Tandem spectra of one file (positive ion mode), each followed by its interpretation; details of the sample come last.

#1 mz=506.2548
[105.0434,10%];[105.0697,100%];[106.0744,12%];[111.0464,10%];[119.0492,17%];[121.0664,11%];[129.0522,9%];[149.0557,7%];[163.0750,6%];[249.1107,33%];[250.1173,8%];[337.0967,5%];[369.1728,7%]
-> Tentatively Cc1ccc(C2OCC(C3OC(c4ccc(C)cc4)OC4COC(c5ccc(C)cc5)OC43)O2)cc1 or a related isomer (C30H32O6, [M+NH4]+). Eluted at 459 s.
Chance of each structure for C30H32O6 [M+NH4]+: Cc1ccc(C2OCC(C3OC(c4ccc(C)cc4)OC4COC(c5ccc(C)cc5)OC43)O2)cc1 (0.19); other (0.81)

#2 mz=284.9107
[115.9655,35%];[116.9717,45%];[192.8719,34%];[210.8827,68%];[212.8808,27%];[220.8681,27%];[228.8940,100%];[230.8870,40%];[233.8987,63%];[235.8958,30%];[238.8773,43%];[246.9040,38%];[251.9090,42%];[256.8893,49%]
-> Likely inorganic or metal-containing ion. Eluted at 615 s.

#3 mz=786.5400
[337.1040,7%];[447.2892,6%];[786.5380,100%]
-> Best ion formula, uncertain: C44H78NNaO7P+. This ion alone may not settle the call. Eluted at 577 s.

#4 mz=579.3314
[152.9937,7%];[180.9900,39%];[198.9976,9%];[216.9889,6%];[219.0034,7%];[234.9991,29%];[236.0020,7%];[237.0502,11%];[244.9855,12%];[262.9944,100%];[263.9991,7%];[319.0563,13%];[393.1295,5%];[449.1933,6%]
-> C28H52O10P+; most likely C28H51O10P as [M+H]+. No structure assigned. A better scan would help confirm this. Eluted at 494 s.
Chance of each structure for C28H51O10P [M+H]+: CCCCOC(=O)CC(C(=O)OCCCC)P(=O)(OCCCC)C(CC(=O)OCCCC)C(=O)OCCCC (in silico) (0.13); other (0.87)

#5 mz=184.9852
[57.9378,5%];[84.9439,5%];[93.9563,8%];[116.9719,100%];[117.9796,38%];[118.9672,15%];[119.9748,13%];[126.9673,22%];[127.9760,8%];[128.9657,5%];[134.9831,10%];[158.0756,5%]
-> Likely inorganic or metal-containing ion. Eluted at 685 s.

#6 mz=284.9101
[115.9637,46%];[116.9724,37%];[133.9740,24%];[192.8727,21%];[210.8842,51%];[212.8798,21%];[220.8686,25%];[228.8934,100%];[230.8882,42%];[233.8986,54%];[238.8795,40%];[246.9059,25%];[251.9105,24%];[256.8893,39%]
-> Likely inorganic or metal-containing ion. Eluted at 711 s.

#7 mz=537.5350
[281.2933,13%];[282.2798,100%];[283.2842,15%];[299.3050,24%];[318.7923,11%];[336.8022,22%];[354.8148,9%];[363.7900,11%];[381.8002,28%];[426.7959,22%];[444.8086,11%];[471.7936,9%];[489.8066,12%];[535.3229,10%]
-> Tentatively N-[2-(hexadecanoylamino)ethyl]hexadecanamide, CCCCCCCCCCCCCCCC(=O)NCCNC(=O)CCCCCCCCCCCCCCC or a related isomer (C34H68N2O2, [M+H]+). Likely class: Fatty Acyls. Eluted at 679 s.
Chance of each structure for C34H68N2O2 [M+H]+: N-[2-(hexadecanoylamino)ethyl]hexadecanamide, CCCCCCCCCCCCCCCC(=O)NCCNC(=O)CCCCCCCCCCCCCCC (0.65); other (0.35)

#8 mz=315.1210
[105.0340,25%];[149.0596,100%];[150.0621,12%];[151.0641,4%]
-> Likely Diethylene glycol dibenzoate, O=C(OCCOCCOC(=O)c1ccccc1)c1ccccc1 (C18H18O5, [M+H]+). A better scan would help confirm this. Eluted at 498 s.
Chance of each structure for C18H18O5 [M+H]+: Diethylene glycol dibenzoate, O=C(OCCOCCOC(=O)c1ccccc1)c1ccccc1 (0.80); other (0.20)

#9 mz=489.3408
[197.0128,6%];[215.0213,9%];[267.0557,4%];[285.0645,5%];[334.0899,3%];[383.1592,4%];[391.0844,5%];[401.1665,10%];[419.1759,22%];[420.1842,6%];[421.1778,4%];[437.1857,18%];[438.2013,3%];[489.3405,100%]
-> Best ion formula, uncertain: C24H50NaO8+. This ion alone may not settle the call. Eluted at 396 s.

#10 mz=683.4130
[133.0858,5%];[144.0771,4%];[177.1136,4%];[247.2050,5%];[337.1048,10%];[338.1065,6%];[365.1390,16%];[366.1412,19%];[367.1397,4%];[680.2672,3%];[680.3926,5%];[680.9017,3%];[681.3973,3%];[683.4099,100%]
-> Formula candidates: C40H59O9+, score 0.13. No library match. Eluted at 417 s.

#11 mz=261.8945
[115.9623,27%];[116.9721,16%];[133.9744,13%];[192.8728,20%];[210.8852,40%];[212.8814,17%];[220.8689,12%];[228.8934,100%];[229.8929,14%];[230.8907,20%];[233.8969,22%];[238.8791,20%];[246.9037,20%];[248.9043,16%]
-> Likely inorganic or metal-containing ion. Eluted at 688 s.

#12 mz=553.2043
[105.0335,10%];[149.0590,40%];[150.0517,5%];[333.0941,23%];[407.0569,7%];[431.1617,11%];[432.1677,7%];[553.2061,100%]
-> C28H34NaO10+; most likely C28H34O10 as [M+Na]+. No structure assigned. A better scan would help confirm this. Eluted at 406 s.
Chance of each structure for C28H34O10 [M+Na]+: bis[2-(2-benzoyloxyethoxy)ethyl] hexanedioate, O=C(CCCCC(=O)OCCOCCOC(=O)c1ccccc1)OCCOCCOC(=O)c1ccccc1 (0.26); other (0.74)

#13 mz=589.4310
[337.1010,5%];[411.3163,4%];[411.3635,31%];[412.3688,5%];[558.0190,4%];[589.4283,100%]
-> Tentatively CCCCCCCCCCCCCCOCCOCCOCCOCCOCCOCCOCCOCCO or a related isomer (C30H62O9, [M+Na]+). This ion alone may not settle the call. Eluted at 476 s.

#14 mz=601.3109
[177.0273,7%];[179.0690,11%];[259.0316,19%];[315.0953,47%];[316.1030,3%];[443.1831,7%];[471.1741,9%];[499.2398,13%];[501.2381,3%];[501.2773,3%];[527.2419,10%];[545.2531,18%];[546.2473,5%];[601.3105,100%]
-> Mass differences fit C4H8 to 545.2531. C28H51NaO10P+; most likely C28H51O10P as [M+Na]+. No structure assigned. Eluted at 493 s.

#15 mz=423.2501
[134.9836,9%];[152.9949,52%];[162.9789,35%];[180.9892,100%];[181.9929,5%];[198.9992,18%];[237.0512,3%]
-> Tentatively dibutyl 2-dibutoxyphosphorylbutanedioate, CCCCOC(=O)CC(C(=O)OCCCC)P(=O)(OCCCC)OCCCC (C20H39O7P, [M+H]+). A better scan would help confirm this. Eluted at 447 s.
Chance of each structure for C20H39O7P [M+H]+: dibutyl 2-dibutoxyphosphorylbutanedioate, CCCCOC(=O)CC(C(=O)OCCCC)P(=O)(OCCCC)OCCCC (0.57); other (0.43)

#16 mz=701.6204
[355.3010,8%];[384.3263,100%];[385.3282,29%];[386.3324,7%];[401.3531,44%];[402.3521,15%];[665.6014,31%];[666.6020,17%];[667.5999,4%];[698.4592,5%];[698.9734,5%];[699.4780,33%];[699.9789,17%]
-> Mass differences fit 2 H2O to 665.6014. Best ion formula, uncertain: C44H81N2O4+. Eluted at 543 s.
Chance of each structure for C44H80N2O4 [M+H]+: CCCCCCC(O)CCCCCCCCCCC(=O)NCc1cccc(CNC(=O)CCCCCCCCCCC(O)CCCCCC)c1 (0.28); CCCCCCC(O)CCCCCCCCCCC(=O)NCc1ccc(CNC(=O)CCCCCCCCCCC(O)CCCCCC)cc1 (0.17); CCCCCCCC(O)CCCCCCCCCC(=O)NCc1cccc(CNC(=O)CCCCCCCCCC(O)CCCCCCC)c1 (0.03); other (0.52)

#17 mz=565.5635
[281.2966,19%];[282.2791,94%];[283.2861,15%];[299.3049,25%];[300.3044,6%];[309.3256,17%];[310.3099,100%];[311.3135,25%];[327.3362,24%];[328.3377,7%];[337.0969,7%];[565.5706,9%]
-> [M+H]+ of C36H72N2O2; probably N-[2-(hexadecanoylamino)ethyl]octadecanamide, CCCCCCCCCCCCCCCCCC(=O)NCCNC(=O)CCCCCCCCCCCCCCC or a near isomer. Eluted at 545 s.
Chance of each structure for C36H72N2O2 [M+H]+: N-[2-(hexadecanoylamino)ethyl]octadecanamide, CCCCCCCCCCCCCCCCCC(=O)NCCNC(=O)CCCCCCCCCCCCCCC (0.73); other (0.27)

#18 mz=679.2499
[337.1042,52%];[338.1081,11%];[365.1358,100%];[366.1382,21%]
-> Formula candidates: C29H43O18+, score 0.10. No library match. Eluted at 361 s.

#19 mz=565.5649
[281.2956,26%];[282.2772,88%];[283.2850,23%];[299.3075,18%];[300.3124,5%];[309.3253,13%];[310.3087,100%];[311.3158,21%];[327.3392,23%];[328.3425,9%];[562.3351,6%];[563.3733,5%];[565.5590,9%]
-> [M+H]+ of C36H72N2O2; probably N-[2-(hexadecanoylamino)ethyl]octadecanamide, CCCCCCCCCCCCCCCCCC(=O)NCCNC(=O)CCCCCCCCCCCCCCC or a near isomer. Eluted at 582 s.
Chance of each structure for C36H72N2O2 [M+H]+: N-[2-(hexadecanoylamino)ethyl]octadecanamide, CCCCCCCCCCCCCCCCCC(=O)NCCNC(=O)CCCCCCCCCCCCCCC (0.73); other (0.27)

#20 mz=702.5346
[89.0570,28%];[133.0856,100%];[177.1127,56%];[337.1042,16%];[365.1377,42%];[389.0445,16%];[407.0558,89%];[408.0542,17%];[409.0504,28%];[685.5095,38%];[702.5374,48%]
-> Mass differences fit NH3 to 685.5095. Best ion formula, uncertain: C35H76NO12+. Eluted at 444 s.

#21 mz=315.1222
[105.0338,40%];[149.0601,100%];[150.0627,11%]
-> Likely Diethylene glycol dibenzoate, O=C(OCCOCCOC(=O)c1ccccc1)c1ccccc1 (C18H18O5, [M+H]+). A better scan would help confirm this. Eluted at 462 s.
Chance of each structure for C18H18O5 [M+H]+: Diethylene glycol dibenzoate, O=C(OCCOCCOC(=O)c1ccccc1)c1ccccc1 (0.83); other (0.17)

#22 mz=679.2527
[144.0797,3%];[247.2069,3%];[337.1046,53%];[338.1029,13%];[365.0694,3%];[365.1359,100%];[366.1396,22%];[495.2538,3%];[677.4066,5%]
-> Formula candidates: C40H39O10+, score 0.14. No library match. Eluted at 416 s.

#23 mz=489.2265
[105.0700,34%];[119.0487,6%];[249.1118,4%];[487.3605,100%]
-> Best ion formula, uncertain: C30H33O6+. This ion alone may not settle the call. Much of the strong signal is not assigned to this ion. Eluted at 459 s.

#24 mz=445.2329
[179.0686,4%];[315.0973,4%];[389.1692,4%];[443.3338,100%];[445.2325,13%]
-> Best ion formula, uncertain: C20H39NaO7P+. Much of the strong signal is not assigned to this ion. Eluted at 448 s.

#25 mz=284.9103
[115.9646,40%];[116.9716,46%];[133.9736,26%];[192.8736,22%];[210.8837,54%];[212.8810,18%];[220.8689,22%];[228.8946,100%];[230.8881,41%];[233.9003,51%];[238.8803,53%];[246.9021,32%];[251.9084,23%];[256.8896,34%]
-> Likely inorganic or metal-containing ion. Eluted at 649 s.

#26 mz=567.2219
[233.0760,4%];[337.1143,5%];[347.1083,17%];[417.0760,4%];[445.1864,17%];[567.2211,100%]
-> Best ion formula, uncertain: C29H36NaO10+. A better scan would help confirm this. Eluted at 420 s.
Chance of each structure for C29H36O10 [M+Na]+: 10-Deacetylbaccatin III, CC(=O)OC12COC1CC(O)C1(C)C(=O)C(O)C3=C(C)C(O)CC(O)(C(OC(=O)c4ccccc4)C21)C3(C)C (0.42); C=C(C)C12OC3(C)OC1C1C(O)C(C)(O)C(O)C4(O)C(O)C(C)=CC4C1(O3)C(C)C2OC(=O)c1ccccc1 (0.04); other (0.54)

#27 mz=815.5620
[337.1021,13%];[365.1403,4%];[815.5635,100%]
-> Best ion formula, uncertain: C46H81NaO8P+. This ion alone may not settle the call. Eluted at 588 s.

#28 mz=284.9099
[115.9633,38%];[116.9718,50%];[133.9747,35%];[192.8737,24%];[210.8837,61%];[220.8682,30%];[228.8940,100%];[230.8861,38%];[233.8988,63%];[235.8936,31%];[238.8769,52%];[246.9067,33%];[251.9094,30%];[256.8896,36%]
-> Likely inorganic or metal-containing ion. Eluted at 679 s.

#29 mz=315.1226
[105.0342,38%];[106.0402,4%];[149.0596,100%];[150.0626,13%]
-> [M+H]+ of C18H18O5; probably Diethylene glycol dibenzoate, O=C(OCCOCCOC(=O)c1ccccc1)c1ccccc1 or a near isomer. Eluted at 429 s.
Chance of each structure for C18H18O5 [M+H]+: Diethylene glycol dibenzoate, O=C(OCCOCCOC(=O)c1ccccc1)c1ccccc1 (0.42); other (0.58)

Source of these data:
MS platform: maXis
Method: C18 RP-UPLC maXis Impact positive mode
Run type: blank
